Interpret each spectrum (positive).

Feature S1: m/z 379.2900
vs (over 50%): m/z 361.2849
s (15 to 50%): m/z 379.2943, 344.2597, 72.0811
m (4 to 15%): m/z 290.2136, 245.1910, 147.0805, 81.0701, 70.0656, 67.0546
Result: By mass alone: 81.0701 C6H9+, 72.0811 C4H10N+, 70.0656 C4H8N+, 67.0546 C5H7+. It comes off at 5.0 min.

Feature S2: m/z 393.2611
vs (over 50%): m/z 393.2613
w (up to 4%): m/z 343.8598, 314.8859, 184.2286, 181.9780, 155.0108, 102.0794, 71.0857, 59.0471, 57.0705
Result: By mass alone: 71.0857 C5H11+, 57.0705 C4H9+. It comes off at 6.5 min.

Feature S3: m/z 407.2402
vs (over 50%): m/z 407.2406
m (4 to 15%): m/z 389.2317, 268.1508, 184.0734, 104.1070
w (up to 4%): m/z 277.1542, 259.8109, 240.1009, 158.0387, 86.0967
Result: By mass alone: 104.1070 C5H14NO+, 86.0967 C5H12N+. Commonly read as 104.1070 (choline), though other structures fit. It comes off at 6.2 min.

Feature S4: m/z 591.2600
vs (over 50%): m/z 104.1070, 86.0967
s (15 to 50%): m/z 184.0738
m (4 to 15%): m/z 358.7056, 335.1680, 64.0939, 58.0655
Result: By mass alone: 104.1070 C5H14NO+, 86.0967 C5H12N+, 58.0655 C3H8N+. Commonly read as 104.1070 (choline), though other structures fit. It comes off at 6.0 min.

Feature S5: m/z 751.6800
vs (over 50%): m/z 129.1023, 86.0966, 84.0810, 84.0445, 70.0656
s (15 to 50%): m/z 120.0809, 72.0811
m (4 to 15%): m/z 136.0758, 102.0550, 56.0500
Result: By mass alone: 136.0758 C8H10NO+, 129.1023 C6H13N2O+, 120.0809 C8H10N+, 102.0550 C4H8NO2+, 86.0966 C5H12N+, 84.0810 C5H10N+, 84.0445 C4H6NO+, 72.0811 C4H10N+, 70.0656 C4H8N+, 56.0500 C3H6N+. Commonly read as 120.0809 (phenylalanine immonium), 86.0966 (leucine or isoleucine immonium), 84.0810 (lysine or pipecolate immonium), though other structures fit. It comes off at 4.7 min.

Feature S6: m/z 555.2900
vs (over 50%): m/z 313.2737 [C19H37O3+], 155.0105 [C3H8O5P+]
s (15 to 50%): m/z 98.9842 [H4O4P+], 95.0856 [C7H11+], 71.0858 [C5H11+], 57.0704 [C4H9+]
m (4 to 15%): m/z 109.1012 [C8H13+], 85.1014 [C6H13+], 83.0856 [C6H11+], 81.0700 [C6H9+]
Result: Probably LPI 16:0, C25H49O12P, as [M+H-H2O]+. Confidence 0.83. It comes off at 6.0 min.

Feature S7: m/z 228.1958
vs (over 50%): m/z 228.1970 [C13H26NO2+ precursor], 164.9840, 109.1012 [C8H13+ (loss of C5H13NO2)], 95.0855 [C7H11+ (loss of C6H15NO2)], 81.0699 [C6H9+ (loss of C7H17NO2)], 67.0545 [C5H7+ (loss of C8H19NO2)]
s (15 to 50%): m/z 107.1224, 69.0700 [C5H9+ (loss of C8H17NO2)]
Result: Likely formula C13H22O2 ([M+NH4]+, ion C13H26NO2+). Confidence 0.84. It comes off at 8.0 min.
Structure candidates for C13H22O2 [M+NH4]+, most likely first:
1,5-Dimethyl-1-vinylhex-4-enyl propionate, C=CC(C)(CCC=C(C)C)OC(=O)CC: 0.07
2-(2,2-dimethyl-6-methylidenecyclohexyl)ethyl acetate, C=C1CCCC(C)(C)C1CCOC(C)=O: 0.04
none of these: 0.89

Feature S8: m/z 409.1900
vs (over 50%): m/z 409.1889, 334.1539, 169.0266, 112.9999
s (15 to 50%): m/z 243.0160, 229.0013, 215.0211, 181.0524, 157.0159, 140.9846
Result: Reads as metal adduct ion. Confidence 0.73. It comes off at 6.7 min.

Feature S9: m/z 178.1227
vs (over 50%): m/z 178.1225 [C11H16NO+ precursor], 119.0493 [C8H7O+ (loss of C3H9N)]
s (15 to 50%): m/z 155.9748, 95.0858 [C7H11+ (loss of C4H5NO)], 91.0542 [C7H7+ (loss of C4H9NO)], 81.0700 [C6H9+ (loss of C5H7NO)], 58.0656 [C3H8N+ (loss of C8H8O)]
m (4 to 15%): m/z 121.1011 [C9H13+ (loss of C2H3NO)], 88.0216, 67.0545 [C5H7+ (loss of C6H9NO)]
Result: Likely formula C11H16NO ([M]+, ion C11H16NO+). Confidence 0.83. It comes off at 7.9 min.
Structure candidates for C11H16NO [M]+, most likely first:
(2-formylphenyl)methyl-trimethylazanium, C[N+](C)(C)Cc1ccccc1C=O: 0.35
trimethyl(phenacyl)azanium, C[N+](C)(C)CC(=O)c1ccccc1: 0.14
(3-formylphenyl)methyl-trimethylazanium, C[N+](C)(C)Cc1cccc(C=O)c1: 0.12
(4-formylphenyl)methyl-trimethylazanium, C[N+](C)(C)Cc1ccc(C=O)cc1: 0.10
none of these: 0.29

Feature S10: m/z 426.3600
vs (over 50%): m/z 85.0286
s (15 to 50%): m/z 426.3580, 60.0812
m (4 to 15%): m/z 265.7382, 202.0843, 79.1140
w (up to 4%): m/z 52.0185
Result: By mass alone: 85.0286 C4H5O2+, 60.0812 C3H10N+. Commonly read as 85.0286 (the acylcarnitine marker), though other structures fit. It comes off at 6.6 min.

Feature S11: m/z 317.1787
vs (over 50%): m/z 317.1784 [C17H25N4S+ precursor]
m (4 to 15%): m/z 119.0854 [C9H11+ (loss of C8H14N4S)], 56.9651
w (up to 4%): m/z 133.1019 [C10H13+ (loss of C7H12N4S)], 128.9861, 105.0699 [C8H9+], 91.0540 [C7H7+], 66.9674, 64.0616, 64.0277
Result: Tentatively CC(=NNC(=S)N1CC2CCC(CC2)C1)c1cccc(C)n1 (C17H24N4S, [M+H]+). This scan alone may not settle the call. Confidence 0.60. It comes off at 6.7 min.
Structure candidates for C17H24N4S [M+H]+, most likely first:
CC(=NNC(=S)N1CC2CCC(CC2)C1)c1cccc(C)n1: 0.60
none of these: 0.40

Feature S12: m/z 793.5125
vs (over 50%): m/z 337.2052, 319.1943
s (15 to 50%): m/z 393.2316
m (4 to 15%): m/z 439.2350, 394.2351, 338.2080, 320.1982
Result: Ion formula probably C43H79KO8P+. This ion alone may not settle the call. Confidence 0.56. It comes off at 7.1 min.

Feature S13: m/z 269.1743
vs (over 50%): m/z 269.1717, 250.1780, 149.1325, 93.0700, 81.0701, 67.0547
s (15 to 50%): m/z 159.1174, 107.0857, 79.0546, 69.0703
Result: By mass alone: 149.1325 C11H17+, 107.0857 C8H11+, 93.0700 C7H9+, 81.0701 C6H9+, 79.0546 C6H7+, 69.0703 C5H9+, 67.0547 C5H7+. It comes off at 4.5 min.

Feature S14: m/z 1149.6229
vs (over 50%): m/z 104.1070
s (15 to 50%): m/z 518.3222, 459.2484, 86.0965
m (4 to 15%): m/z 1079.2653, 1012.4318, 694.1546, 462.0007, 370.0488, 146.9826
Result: By mass alone: 104.1070 C5H14NO+, 86.0965 C5H12N+. Commonly read as 104.1070 (choline), 86.0965 (leucine or isoleucine immonium), though other structures fit. It comes off at 6.2 min.

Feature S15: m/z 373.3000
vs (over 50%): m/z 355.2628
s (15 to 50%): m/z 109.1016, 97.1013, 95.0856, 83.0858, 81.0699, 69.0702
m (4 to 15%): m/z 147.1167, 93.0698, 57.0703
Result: By mass alone: 147.1167 C11H15+, 109.1016 C8H13+, 97.1013 C7H13+, 95.0856 C7H11+, 93.0698 C7H9+, 83.0858 C6H11+, 81.0699 C6H9+, 69.0702 C5H9+, 57.0703 C4H9+. It comes off at 5.4 min.

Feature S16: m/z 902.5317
vs (over 50%): m/z 70.0654 [C4H8N+]
s (15 to 50%): m/z 463.1830, 86.0966 [C5H12N+], 84.0445 [C4H6NO+]
m (4 to 15%): m/z 443.2540, 434.7786, 226.1171, 129.1026 [C6H13N2O+], 101.0707 [C4H9N2O+], 72.0810 [C4H10N+]
Result: Likely formula C42H73N9O11 ([M+Na]+, ion C42H73N9NaO11+). Class: Polypeptides. This ion alone may not settle the call. Confidence 0.87. It comes off at 3.9 min.

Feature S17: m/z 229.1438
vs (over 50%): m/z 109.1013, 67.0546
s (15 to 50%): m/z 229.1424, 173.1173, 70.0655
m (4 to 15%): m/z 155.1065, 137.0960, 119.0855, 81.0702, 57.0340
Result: By mass alone: 173.1173 C9H17O3+, 155.1065 C9H15O2+, 137.0960 C9H13O+, 109.1013 C8H13+, 81.0702 C6H9+, 70.0655 C4H8N+, 67.0546 C5H7+, 57.0340 C3H5O+. Commonly read as 70.0655 (proline immonium), though other structures fit. It comes off at 4.0 min.

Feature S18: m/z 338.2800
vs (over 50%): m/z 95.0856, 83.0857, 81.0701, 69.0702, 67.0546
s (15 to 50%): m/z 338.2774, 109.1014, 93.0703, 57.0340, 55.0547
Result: By mass alone: 109.1014 C8H13+, 95.0856 C7H11+, 93.0703 C7H9+, 83.0857 C6H11+, 81.0701 C6H9+, 69.0702 C5H9+, 67.0546 C5H7+, 57.0340 C3H5O+, 55.0547 C4H7+. It comes off at 5.7 min.

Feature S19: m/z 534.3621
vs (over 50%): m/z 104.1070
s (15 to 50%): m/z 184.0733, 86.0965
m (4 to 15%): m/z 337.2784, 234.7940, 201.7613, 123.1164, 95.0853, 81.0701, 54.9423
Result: By mass alone: 123.1164 C9H15+, 104.1070 C5H14NO+, 95.0853 C7H11+, 86.0965 C5H12N+, 81.0701 C6H9+. Commonly read as 104.1070 (choline), though other structures fit. It comes off at 6.3 min.

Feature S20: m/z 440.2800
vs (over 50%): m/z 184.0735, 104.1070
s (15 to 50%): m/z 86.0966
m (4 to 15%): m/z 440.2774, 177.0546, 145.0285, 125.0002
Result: Candidate ion formulas, none certain: C27H38NO4+ (82% of fragment height). The first would be C27H37NO4 as [M+H]+. If C27H38NO4+: fragments: 177.0546 C10H9O3+, 145.0285 C9H5O2+, 104.1070 C5H14NO+, 86.0966 C5H12N+. It comes off at 4.9 min.

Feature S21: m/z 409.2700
vs (over 50%): m/z 169.0262 [C4H10O5P+], 113.0000 [CH6O4P+]
m (4 to 15%): m/z 298.7452, 194.8484, 111.1161 [C8H15+], 97.1013 [C7H13+], 95.0855 [C7H11+], 94.9130, 83.0857 [C6H11+], 71.0862 [C5H11+]
Result: Likely formula C20H41O6P ([M+H]+, ion C20H42O6P+). Confidence 0.88. It comes off at 6.6 min.
Structure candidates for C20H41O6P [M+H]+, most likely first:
CCCCCCCCCCCCCCCC1OCC(COP(=O)(O)OC)O1 (in silico): 0.19
none of these: 0.81

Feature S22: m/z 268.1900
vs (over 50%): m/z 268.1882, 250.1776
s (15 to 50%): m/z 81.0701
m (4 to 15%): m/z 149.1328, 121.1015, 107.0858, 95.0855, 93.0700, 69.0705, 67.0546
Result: By mass alone: 149.1328 C11H17+, 121.1015 C9H13+, 107.0858 C8H11+, 95.0855 C7H11+, 93.0700 C7H9+, 81.0701 C6H9+, 69.0705 C5H9+, 67.0546 C5H7+. It comes off at 4.6 min.

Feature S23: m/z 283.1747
vs (over 50%): m/z 97.1015 [C7H13+ (loss of C5H14O7)], 89.0598 [C4H9O2+ (*CCOCCO)], 83.0857 [C6H11+], 69.0702 [C5H9+], 57.0704 [C4H9+]
s (15 to 50%): m/z 135.1168 [C10H15+ (loss of C2H12O7)], 133.0856 [C6H13O3+ (*CCOCCOCCO)], 95.0855 [C7H11+ (loss of C5H16O7)], 81.0700 [C6H9+], 71.0857 [C5H11+]
Result: Likely Hexaethylene glycol, OCCOCCOCCOCCOCCOCCO (C12H26O7, [M+H]+). Confidence 0.87. It comes off at 7.6 min.
Structure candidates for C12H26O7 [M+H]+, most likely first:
Hexaethylene glycol, OCCOCCOCCOCCOCCOCCO: 0.87
none of these: 0.13

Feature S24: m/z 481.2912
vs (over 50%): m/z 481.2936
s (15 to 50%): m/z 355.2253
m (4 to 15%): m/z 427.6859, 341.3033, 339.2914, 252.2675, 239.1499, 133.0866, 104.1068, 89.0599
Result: By mass alone: 133.0866 C6H13O3+, 104.1068 C5H14NO+, 89.0599 C4H9O2+. Commonly read as 133.0866 (polyethylene glycol unit), 104.1068 (choline), 89.0599 (polyethylene glycol unit), though other structures fit. It comes off at 7.6 min.

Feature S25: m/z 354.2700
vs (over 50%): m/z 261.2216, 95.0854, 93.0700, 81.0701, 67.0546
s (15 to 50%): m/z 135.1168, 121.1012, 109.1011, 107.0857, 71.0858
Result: By mass alone: 135.1168 C10H15+, 121.1012 C9H13+, 109.1011 C8H13+, 107.0857 C8H11+, 95.0854 C7H11+, 93.0700 C7H9+, 81.0701 C6H9+, 71.0858 C5H11+, 67.0546 C5H7+. It comes off at 6.0 min.

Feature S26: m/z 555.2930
vs (over 50%): m/z 155.0107 [C3H8O5P+]
s (15 to 50%): m/z 313.2745 [C19H37O3+], 98.9844 [H4O4P+]
m (4 to 15%): m/z 347.1661, 264.1866, 253.2739, 95.0855 [C7H11+], 85.1011 [C6H13+], 71.0859 [C5H11+], 57.0703 [C4H9+]
Result: A weak lead: LPI 16:0, C25H49O12P, [M+H-H2O]+. Confidence 0.64. It comes off at 7.0 min.

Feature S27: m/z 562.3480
vs (over 50%): m/z 104.1070 [C5H14NO+]
m (4 to 15%): m/z 562.3457 [C26H54NNaO8P+ precursor], 503.2746 [C23H45NaO8P+ (loss of C3H9N)], 395.2773 [C21H40NaO5+ (loss of C5H14NO3P)], 301.8813, 184.0735, 86.0964 [C5H12N+], 64.9837
Result: A weak lead: LPC 18:0;O, C26H54NO8P, [M+Na]+. Confidence 0.87. It comes off at 6.2 min.

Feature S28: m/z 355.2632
vs (over 50%): m/z 355.2636 [C24H35O2+ precursor]
s (15 to 50%): m/z 309.2584 [C23H33+ (loss of CH2O2)], 145.1010 [C11H13+]
m (4 to 15%): m/z 337.2537 [C24H33O+ (loss of H2O)], 213.1633 [C16H21+ (loss of C8H14O2)], 199.1479 [C15H19+ (loss of C9H16O2)], 159.1170 [C12H15+ (loss of C12H20O2)], 107.0857 [C8H11+], 95.0856 [C7H11+], 93.0702 [C7H9+]
Result: Tentatively 12-Ketolithocholic acid, CC(CCC(=O)O)C1CCC2C3CCC4CC(O)CCC4(C)C3CC(=O)C12C (C24H38O4, [M+H-2H2O]+). Class: Steroids and steroid derivatives. Confidence 0.68. It comes off at 5.3 min.
Structure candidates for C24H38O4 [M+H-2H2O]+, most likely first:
12-Ketolithocholic acid, CC(CCC(=O)O)C1CCC2C3CCC4CC(O)CCC4(C)C3CC(=O)C12C: 0.68
none of these: 0.32

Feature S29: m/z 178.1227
vs (over 50%): m/z 178.1225 [C11H16NO+ precursor], 119.0492 [C8H7O+ (loss of C3H9N)]
s (15 to 50%): m/z 155.9749, 95.0855 [C7H11+ (loss of C4H5NO)], 91.0542 [C7H7+ (loss of C4H9NO)], 81.0701 [C6H9+ (loss of C5H7NO)], 58.0656 [C3H8N+ (loss of C8H8O)]
m (4 to 15%): m/z 121.1011 [C9H13+ (loss of C2H3NO)], 88.0216, 67.0545 [C5H7+ (loss of C6H9NO)]
Result: Likely formula C11H16NO ([M]+, ion C11H16NO+). Confidence 0.83. It comes off at 7.4 min.
Structure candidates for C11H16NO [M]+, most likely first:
(2-formylphenyl)methyl-trimethylazanium, C[N+](C)(C)Cc1ccccc1C=O: 0.35
trimethyl(phenacyl)azanium, C[N+](C)(C)CC(=O)c1ccccc1: 0.14
(3-formylphenyl)methyl-trimethylazanium, C[N+](C)(C)Cc1cccc(C=O)c1: 0.12
(4-formylphenyl)methyl-trimethylazanium, C[N+](C)(C)Cc1ccc(C=O)cc1: 0.10
none of these: 0.29

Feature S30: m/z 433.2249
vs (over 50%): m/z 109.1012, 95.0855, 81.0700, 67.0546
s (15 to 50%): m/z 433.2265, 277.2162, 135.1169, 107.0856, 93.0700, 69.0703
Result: By mass alone: 135.1169 C10H15+, 109.1012 C8H13+, 107.0856 C8H11+, 95.0855 C7H11+, 93.0700 C7H9+, 81.0700 C6H9+, 69.0703 C5H9+, 67.0546 C5H7+. Candidate ion formulas, none certain: C21H37O7S+ (100% of fragment height). It comes off at 4.2 min.

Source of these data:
Sample origin: Mus musculus
Mass spectrometer: Q Exactive
Preparation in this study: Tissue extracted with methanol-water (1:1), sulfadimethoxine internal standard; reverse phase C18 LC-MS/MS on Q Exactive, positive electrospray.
Material: stomach
Method: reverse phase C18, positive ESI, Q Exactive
Extract: methanol-water (1:1)
Study: ABX 3D Mouse Plates 1-16
Keywords: 3DMouse
